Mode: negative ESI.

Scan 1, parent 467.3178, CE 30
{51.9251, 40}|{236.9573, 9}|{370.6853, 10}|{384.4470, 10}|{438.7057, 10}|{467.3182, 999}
Best ion formula, uncertain: C30H43O4-. Retention 440 s.

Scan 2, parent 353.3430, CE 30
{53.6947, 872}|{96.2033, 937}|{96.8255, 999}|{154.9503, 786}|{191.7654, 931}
Best ion formula, uncertain: C23H45O2-. May be an in-source fragment. Some main peaks are unassigned, so the spectrum may be mixed. Retention 450 s.

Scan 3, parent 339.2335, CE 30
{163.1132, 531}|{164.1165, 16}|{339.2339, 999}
[M-H]- of C23H32O2, probably 2,2`-Methylenebis(6-tert-butyl-p-cresol), Cc1cc(Cc2cc(C)cc(C(C)(C)C)c2O)c(O)c(C(C)(C)C)c1. Retention 450 s.
Candidates for C23H32O2 [M-H]-, with the chance of each: 2,2`-Methylenebis(6-tert-butyl-p-cresol), Cc1cc(Cc2cc(C)cc(C(C)(C)C)c2O)c(O)c(C(C)(C)C)c1: 88% | something else: 12%

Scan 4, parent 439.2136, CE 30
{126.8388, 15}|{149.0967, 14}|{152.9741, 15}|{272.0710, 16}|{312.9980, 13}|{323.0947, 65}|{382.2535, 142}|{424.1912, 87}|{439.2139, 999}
Fragments: 323.0947 C19H15O5-, 149.0967 C10H13O-. Best ion formula, uncertain: C26H31O6-. Retention 443 s.

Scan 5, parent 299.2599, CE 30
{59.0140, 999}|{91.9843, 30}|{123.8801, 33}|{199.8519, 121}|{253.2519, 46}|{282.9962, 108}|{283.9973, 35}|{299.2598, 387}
Tentatively the lipid FA 18:0;O (C18H36O3, [M-H]-). A better scan would help confirm this. Retention 450 s.

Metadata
MS platform: Thermo Orbitrap Exploris 120
Preparation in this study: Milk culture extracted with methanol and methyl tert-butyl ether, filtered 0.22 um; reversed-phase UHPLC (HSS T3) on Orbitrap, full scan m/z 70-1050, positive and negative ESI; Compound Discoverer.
This injection: group: thermophile; treatment: thermophilic isolate inoculated, 55 C for 48 hours; method: negative ion mode; strain: isolate GR1; material: sterilized milk culture
Title: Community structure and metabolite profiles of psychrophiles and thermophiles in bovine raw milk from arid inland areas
